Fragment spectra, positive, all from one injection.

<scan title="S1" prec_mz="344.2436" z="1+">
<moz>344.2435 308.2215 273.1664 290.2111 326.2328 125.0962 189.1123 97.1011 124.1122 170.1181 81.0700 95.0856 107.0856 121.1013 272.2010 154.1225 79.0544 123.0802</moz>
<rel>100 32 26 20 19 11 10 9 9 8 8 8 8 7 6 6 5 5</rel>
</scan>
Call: Ion C18H34NO5+, likely [M+H]+ of C18H33NO5; structure open. tR 3.5 min.
Peak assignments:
- 344.2435 C18H34NO5+ (precursor)
- 326.2328 C18H32NO4+ (H2O lost)
- 308.2215 C18H30NO3+ (2 H2O lost)
- 290.2111 C18H28NO2+ (3 H2O lost)
- 272.2010 C18H26NO+ (H8O4 lost)
- 189.1123 C9H17O4+
- 170.1181 C9H16NO2+
- 154.1225 C9H16NO+
- 125.0962 C8H13O+
- 124.1122 C8H14N+
- 123.0802 C8H11O+
- 121.1013 C9H13+
- 107.0856 C8H11+
- 97.1011 C7H13+
- 95.0856 C7H11+
- 81.0700 C6H9+
- 79.0544 C6H7+

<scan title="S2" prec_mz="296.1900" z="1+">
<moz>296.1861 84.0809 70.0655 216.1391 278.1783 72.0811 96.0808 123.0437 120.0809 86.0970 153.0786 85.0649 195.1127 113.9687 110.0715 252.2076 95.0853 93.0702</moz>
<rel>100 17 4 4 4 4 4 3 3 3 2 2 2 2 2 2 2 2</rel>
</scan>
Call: Small ions: 120.0809 C8H10N+, 96.0808 C6H10N+, 95.0853 C7H11+, 93.0702 C7H9+, 86.0970 C5H12N+, 85.0649 C5H9O+, 84.0809 C5H10N+, 72.0811 C4H10N+, 70.0655 C4H8N+. Possible markers: 120.0809 (phenylalanine immonium), 86.0970 (leucine or isoleucine immonium), 84.0809 (lysine or pipecolate immonium). No confident formula. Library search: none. tR 2.5 min.

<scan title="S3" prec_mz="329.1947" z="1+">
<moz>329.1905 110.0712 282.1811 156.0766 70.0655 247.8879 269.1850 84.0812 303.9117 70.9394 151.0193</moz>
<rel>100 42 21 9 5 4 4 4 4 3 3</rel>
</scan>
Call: Small ions: 156.0766 C6H10N3O2+, 110.0712 C5H8N3+, 84.0812 C5H10N+, 70.0655 C4H8N+. Possible markers: 110.0712 (histidine immonium). No confident formula. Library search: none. tR 1.5 min.

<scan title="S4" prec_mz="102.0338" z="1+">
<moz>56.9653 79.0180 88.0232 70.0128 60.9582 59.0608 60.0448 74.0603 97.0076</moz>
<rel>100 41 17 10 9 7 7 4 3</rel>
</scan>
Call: No confident formula. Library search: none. tR 5.6 min.

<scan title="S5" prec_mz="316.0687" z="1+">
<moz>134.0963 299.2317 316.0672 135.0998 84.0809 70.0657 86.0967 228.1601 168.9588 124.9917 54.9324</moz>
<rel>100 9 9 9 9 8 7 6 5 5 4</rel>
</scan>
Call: Small ions: 134.0963 C9H12N+, 86.0967 C5H12N+, 84.0809 C5H10N+, 70.0657 C4H8N+. Tentative formulas, best first: C11H15N3O6P+ (64% of fragment height); C12H15ClN3O5+ (64% of fragment height). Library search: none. tR 1.5 min.

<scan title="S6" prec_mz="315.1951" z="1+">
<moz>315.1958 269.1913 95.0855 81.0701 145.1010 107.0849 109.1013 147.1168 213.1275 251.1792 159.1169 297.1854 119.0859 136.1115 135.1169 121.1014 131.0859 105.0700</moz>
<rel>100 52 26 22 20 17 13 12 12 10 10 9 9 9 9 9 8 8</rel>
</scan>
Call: The ion is C20H27O3+. tR 5.1 min.
Chance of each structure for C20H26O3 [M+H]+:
- 10% CC(C)c1ccc2c(c1)C(=O)CC1C(C)(C(=O)O)CCCC21C
- 4% 12-Oxograndiflorenic acid, C=C1CC23CCC4C(C)(C(=O)O)CCCC4(C)C2=CC(=O)C1C3
- 86% not listed
Peak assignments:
- 315.1958 C20H27O3+ (precursor)
- 297.1854 C20H25O2+ (H2O lost)
- 251.1792 C19H23+ (CH2O2 + H2O lost)
- 213.1275 C15H17O+
- 159.1169 C12H15+
- 147.1168 C11H15+
- 145.1010 C11H13+
- 135.1169 C10H15+
- 131.0859 C10H11+
- 121.1014 C9H13+
- 119.0859 C9H11+
- 109.1013 C8H13+
- 107.0849 C8H11+
- 105.0700 C8H9+
- 95.0855 C7H11+
- 81.0701 C6H9+

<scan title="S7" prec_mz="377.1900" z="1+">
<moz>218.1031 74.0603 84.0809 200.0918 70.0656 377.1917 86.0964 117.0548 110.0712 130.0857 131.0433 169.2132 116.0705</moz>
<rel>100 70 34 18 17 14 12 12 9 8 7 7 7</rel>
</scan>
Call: Ion formula probably C16H29N2O8+. This scan alone may not settle the call. tR 2.0 min.
Peak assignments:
- 377.1917 C16H29N2O8+ (precursor)
- 218.1031 C9H16NO5+
- 200.0918 C9H14NO4+
- 130.0857 C6H12NO2+
- 117.0548 C5H9O3+
- 116.0705 C5H10NO2+
- 86.0964 C5H12N+
- 84.0809 C5H10N+
- 74.0603 C3H8NO+
- 70.0656 C4H8N+

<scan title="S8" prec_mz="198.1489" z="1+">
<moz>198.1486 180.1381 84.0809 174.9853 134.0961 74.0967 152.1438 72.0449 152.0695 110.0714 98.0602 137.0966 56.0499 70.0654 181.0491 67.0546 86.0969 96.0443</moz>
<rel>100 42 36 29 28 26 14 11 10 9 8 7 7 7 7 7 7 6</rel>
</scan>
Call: Ion formula probably C11H20NO2+. tR 2.1 min.
Peak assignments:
- 198.1486 C11H20NO2+ (precursor)
- 180.1381 C11H18NO+ (H2O lost)
- 152.1438 C10H18N+ (CH2O2 lost)
- 137.0966 C9H13O+ (C2H7NO lost)
- 134.0961 C9H12N+ (C2H8O2 lost)
- 98.0602 C5H8NO+
- 96.0443 C5H6NO+
- 86.0969 C5H12N+
- 84.0809 C5H10N+
- 74.0967 C4H12N+
- 72.0449 C3H6NO+
- 70.0654 C4H8N+
- 67.0546 C5H7+
- 56.0499 C3H6N+

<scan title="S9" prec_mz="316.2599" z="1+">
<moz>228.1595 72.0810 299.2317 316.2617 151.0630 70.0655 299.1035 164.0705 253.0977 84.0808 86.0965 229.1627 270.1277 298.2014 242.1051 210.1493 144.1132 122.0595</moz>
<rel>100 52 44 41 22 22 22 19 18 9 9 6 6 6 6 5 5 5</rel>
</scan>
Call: Ion C16H34N3O3+, likely [M+H]+ of C16H33N3O3; structure open. tR 1.0 min.
Chance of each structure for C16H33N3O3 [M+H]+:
- 14% NCCCCNCCCNC(=O)CCCCCCCC(=O)O (in silico)
- 6% NCCCNCCCCNC(=O)CCCCCCCC(=O)O (in silico)
- 80% not listed
Peak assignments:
- 316.2617 C16H34N3O3+ (precursor)
- 299.2317 C16H31N2O3+ (NH3 lost)
- 228.1595 C12H22NO3+ (C4H12N2 lost)
- 164.0705 C9H10NO2+
- 151.0630 C8H9NO2+•
- 144.1132 C6H14N3O+
- 122.0595 C7H8NO+
- 86.0965 C5H12N+
- 84.0808 C5H10N+
- 72.0810 C4H10N+
- 70.0655 C4H8N+

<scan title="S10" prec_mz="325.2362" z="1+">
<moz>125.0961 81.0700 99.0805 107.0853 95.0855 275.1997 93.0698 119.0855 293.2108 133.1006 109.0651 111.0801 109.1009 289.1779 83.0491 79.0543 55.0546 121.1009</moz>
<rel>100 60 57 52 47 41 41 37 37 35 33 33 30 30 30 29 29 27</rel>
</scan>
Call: Mass differences fit CH4O to 293.2108. Small ions: 133.1006 C10H13+, 125.0961 C8H13O+, 121.1009 C9H13+, 119.0855 C9H11+, 109.1009 C8H13+, 109.0651 C7H9O+, 107.0853 C8H11+, 99.0805 C6H11O+, 95.0855 C7H11+, 93.0698 C7H9+, 83.0491 C5H7O+, 81.0700 C6H9+, 79.0543 C6H7+, 55.0546 C4H7+. No confident formula. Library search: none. tR 4.2 min.

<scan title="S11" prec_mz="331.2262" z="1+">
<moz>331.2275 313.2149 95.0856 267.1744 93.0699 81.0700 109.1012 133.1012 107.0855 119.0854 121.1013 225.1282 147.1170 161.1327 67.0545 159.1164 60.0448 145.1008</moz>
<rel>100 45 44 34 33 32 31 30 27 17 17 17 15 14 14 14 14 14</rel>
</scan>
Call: Mass differences fit H2O to 313.2149. Small ions: 161.1327 C12H17+, 159.1164 C12H15+, 147.1170 C11H15+, 145.1008 C11H13+, 133.1012 C10H13+, 121.1013 C9H13+, 119.0854 C9H11+, 109.1012 C8H13+, 107.0855 C8H11+, 95.0856 C7H11+, 93.0699 C7H9+, 81.0700 C6H9+, 67.0545 C5H7+, 60.0448 C2H6NO+. No confident formula. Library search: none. tR 4.7 min.

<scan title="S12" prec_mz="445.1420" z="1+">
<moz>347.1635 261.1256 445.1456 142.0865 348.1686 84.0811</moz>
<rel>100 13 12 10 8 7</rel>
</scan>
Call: Ion C15H30N2O9PS+, likely [M+H]+ of C15H29N2O9PS; structure open. This scan alone may not settle the call. tR 1.3 min.
Chance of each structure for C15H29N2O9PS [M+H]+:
- 10% CC(O)CC(=O)SCCNC(=O)CCNC(=O)C(O)C(C)(C)COP(=O)(O)O (in silico)
- 90% not listed
Peak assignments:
- 445.1456 C15H30N2O9PS+ (precursor)
- 347.1635 C15H27N2O5S+ (H3PO4 lost)
- 142.0865 C7H12NO2+
- 84.0811 C5H10N+

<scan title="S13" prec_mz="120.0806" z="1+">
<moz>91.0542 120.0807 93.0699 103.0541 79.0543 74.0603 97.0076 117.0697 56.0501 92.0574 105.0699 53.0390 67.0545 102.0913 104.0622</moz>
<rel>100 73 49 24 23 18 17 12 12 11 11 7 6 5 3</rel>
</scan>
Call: Mass differences fit NH3 to 103.0541, HCN to 93.0699. Tentative formulas, best first: C8H10N+ (65% of fragment height). Under C8H10N+: fragment formulas: 103.0541 C8H7+, 93.0699 C7H9+, 91.0542 C7H7+, 79.0543 C6H7+, 67.0545 C5H7+, 56.0501 C3H6N+, 53.0390 C4H5+. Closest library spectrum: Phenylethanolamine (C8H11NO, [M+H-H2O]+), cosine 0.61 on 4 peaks; too weak to name it. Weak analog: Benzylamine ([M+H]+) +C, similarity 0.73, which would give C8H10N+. tR 3.9 min.

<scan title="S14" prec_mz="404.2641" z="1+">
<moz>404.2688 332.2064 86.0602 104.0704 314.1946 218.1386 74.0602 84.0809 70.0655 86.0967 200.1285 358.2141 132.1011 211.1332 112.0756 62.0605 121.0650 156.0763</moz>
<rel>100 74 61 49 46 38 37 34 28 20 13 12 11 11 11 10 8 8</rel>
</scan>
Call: Tentative formulas, best first: C20H38NO7+ (79% of fragment height). Under C20H38NO7+: main product ions: 332.2064 C16H30NO6+, 218.1386 C10H20NO4+, 211.1332 C12H19O3+, 200.1285 C10H18NO3+, 121.0650 C8H9O+. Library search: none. tR 3.1 min.

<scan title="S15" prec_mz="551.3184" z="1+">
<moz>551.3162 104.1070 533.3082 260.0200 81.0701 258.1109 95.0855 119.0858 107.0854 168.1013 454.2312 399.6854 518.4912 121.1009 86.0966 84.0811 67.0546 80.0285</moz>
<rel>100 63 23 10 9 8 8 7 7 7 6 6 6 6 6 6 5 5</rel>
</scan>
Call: Mass differences fit H2O to 533.3082. Small ions: 121.1009 C9H13+, 119.0858 C9H11+, 107.0854 C8H11+, 104.1070 C5H14NO+, 95.0855 C7H11+, 86.0966 C5H12N+, 84.0811 C5H10N+, 81.0701 C6H9+, 67.0546 C5H7+. Possible markers: 104.1070 (choline). Tentative formulas, best first: C25H47N2O11+ (86% of fragment height). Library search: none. tR 5.4 min.

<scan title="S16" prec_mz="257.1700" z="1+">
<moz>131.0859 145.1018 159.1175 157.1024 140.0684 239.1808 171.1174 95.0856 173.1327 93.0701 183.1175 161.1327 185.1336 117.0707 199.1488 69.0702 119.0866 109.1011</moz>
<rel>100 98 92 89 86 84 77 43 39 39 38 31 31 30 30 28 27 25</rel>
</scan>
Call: Small ions: 109.1011 C8H13+, 95.0856 C7H11+, 93.0701 C7H9+, 69.0702 C5H9+. No confident formula. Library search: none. tR 4.8 min.

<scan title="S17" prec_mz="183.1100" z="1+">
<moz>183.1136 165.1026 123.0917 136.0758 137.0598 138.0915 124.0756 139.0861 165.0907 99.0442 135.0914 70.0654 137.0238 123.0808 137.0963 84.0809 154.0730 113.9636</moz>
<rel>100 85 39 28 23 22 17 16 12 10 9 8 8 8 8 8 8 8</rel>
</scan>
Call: Small ions: 84.0809 C5H10N+, 70.0654 C4H8N+. No confident formula. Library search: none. tR 0.8 min.

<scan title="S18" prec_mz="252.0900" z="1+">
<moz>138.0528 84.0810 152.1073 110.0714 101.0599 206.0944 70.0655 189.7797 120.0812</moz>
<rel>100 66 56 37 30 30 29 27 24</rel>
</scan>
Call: Tentative formulas, best first: C9H18NO5S+ (71% of fragment height). The first would be C9H17NO5S as [M+H]+. Under C9H18NO5S+: fragment formulas: 152.1073 C9H14NO+, 120.0812 C8H10N+, 101.0599 C5H9O2+, 84.0810 C5H10N+, 70.0655 C4H8N+. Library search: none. tR 1.1 min.

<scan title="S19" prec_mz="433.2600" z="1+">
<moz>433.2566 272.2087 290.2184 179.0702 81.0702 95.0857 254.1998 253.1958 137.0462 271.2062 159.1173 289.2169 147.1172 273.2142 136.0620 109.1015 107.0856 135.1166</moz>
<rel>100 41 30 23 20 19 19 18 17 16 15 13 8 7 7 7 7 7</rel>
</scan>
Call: Mass differences fit C6H10O5 to 271.2062, C6H12O6 to 253.1958. Small ions: 159.1173 C12H15+, 147.1172 C11H15+, 135.1166 C10H15+, 109.1015 C8H13+, 107.0856 C8H11+, 95.0857 C7H11+, 81.0702 C6H9+. No confident formula. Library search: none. tR 5.2 min.

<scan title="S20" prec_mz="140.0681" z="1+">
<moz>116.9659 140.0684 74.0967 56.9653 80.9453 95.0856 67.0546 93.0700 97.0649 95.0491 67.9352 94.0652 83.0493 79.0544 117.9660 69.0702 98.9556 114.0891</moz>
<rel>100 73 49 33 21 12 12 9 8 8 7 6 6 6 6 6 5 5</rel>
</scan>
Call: Ion formula probably C5H11NNaO2+. The call may need more than this one scan. Some main peaks are unassigned, so the spectrum may be mixed. tR 2.4 min.

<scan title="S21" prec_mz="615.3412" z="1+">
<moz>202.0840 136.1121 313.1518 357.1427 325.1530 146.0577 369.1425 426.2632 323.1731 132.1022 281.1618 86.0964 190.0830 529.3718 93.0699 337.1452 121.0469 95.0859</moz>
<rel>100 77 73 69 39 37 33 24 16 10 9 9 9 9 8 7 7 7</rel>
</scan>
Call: Small ions: 136.1121 C9H14N+, 132.1022 C6H14NO2+, 95.0859 C7H11+, 93.0699 C7H9+, 86.0964 C5H12N+. No confident formula. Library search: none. tR 5.0 min.

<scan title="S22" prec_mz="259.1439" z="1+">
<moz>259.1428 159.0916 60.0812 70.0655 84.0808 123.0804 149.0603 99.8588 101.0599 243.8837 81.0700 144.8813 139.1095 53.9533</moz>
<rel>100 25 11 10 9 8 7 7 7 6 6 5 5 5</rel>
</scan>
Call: Ion formula probably C15H19N2O2+. tR 2.0 min.
Peak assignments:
- 259.1428 C15H19N2O2+ (precursor)
- 159.0916 C10H11N2+
- 149.0603 C9H9O2+
- 123.0804 C8H11O+
- 101.0599 C5H9O2+
- 84.0808 C5H10N+
- 81.0700 C6H9+
- 70.0655 C4H8N+
- 60.0812 C3H10N+

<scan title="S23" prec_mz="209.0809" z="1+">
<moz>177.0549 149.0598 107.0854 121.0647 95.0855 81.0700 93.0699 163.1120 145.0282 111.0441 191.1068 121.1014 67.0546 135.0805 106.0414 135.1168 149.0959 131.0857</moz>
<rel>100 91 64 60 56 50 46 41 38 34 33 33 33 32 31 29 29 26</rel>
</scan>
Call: Mass differences fit CH4O to 177.0549, C2H4O2 to 149.0598, C2H2O3 to 135.0805. Small ions: 135.0805 C9H11O+, 131.0857 C10H11+, 121.1014 C9H13+, 121.0647 C8H9O+, 111.0441 C6H7O2+, 107.0854 C8H11+, 95.0855 C7H11+, 93.0699 C7H9+, 81.0700 C6H9+, 67.0546 C5H7+. No confident formula. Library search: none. tR 4.0 min.

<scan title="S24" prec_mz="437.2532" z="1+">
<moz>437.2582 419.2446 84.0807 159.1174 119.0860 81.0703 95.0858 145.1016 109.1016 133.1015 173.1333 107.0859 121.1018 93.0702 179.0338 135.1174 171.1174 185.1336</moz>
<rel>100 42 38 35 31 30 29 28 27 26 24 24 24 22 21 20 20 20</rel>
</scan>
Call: Small ions: 173.1333 C13H17+, 171.1174 C13H15+, 159.1174 C12H15+, 145.1016 C11H13+, 135.1174 C10H15+, 133.1015 C10H13+, 121.1018 C9H13+, 119.0860 C9H11+, 109.1016 C8H13+, 107.0859 C8H11+, 95.0858 C7H11+, 93.0702 C7H9+, 84.0807 C5H10N+, 81.0703 C6H9+. Possible markers: 84.0807 (lysine or pipecolate immonium). Tentative formulas, best first: C25H33N4O3+ (87% of fragment height). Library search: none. tR 4.2 min.

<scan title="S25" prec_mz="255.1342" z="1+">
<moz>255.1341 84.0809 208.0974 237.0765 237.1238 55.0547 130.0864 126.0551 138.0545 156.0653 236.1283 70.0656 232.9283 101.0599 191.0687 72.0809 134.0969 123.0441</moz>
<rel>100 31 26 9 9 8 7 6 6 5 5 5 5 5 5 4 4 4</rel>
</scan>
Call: The ion is C12H19N2O4+. This scan alone may not settle the call. tR 1.0 min.
Peak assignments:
- 255.1341 C12H19N2O4+ (precursor)
- 237.1238 C12H17N2O3+ (H2O lost)
- 208.0974 C11H14NO3+ (CH5NO lost)
- 156.0653 C7H10NO3+ (C5H9NO lost)
- 138.0545 C7H8NO2+
- 134.0969 C9H12N+
- 130.0864 C6H12NO2+
- 126.0551 C6H8NO2+
- 123.0441 C7H7O2+
- 101.0599 C5H9O2+
- 84.0809 C5H10N+
- 72.0809 C4H10N+
- 70.0656 C4H8N+
- 55.0547 C4H7+

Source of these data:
Species: Mus musculus
Instrument: Q Exactive
Treatment: MV
Latitude and longitude as deposited: 42.06 N, 87.67 W
Method: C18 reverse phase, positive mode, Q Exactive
Material: stool
Strain: C57BL/6N
Time: pre sleep deprivation
Sleep: sleep deprivation
Extract: methanol-water (1:1)
Project: ONR Primary - Stool
